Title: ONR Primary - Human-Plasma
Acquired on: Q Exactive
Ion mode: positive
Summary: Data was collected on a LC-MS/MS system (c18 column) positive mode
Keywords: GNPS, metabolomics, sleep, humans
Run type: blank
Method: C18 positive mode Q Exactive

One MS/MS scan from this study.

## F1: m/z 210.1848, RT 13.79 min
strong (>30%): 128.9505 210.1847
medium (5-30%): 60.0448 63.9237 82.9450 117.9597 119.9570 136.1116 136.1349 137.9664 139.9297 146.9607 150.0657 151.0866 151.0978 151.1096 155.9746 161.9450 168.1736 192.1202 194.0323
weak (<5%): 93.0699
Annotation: Precursor loses C2H2O to 168.1736.
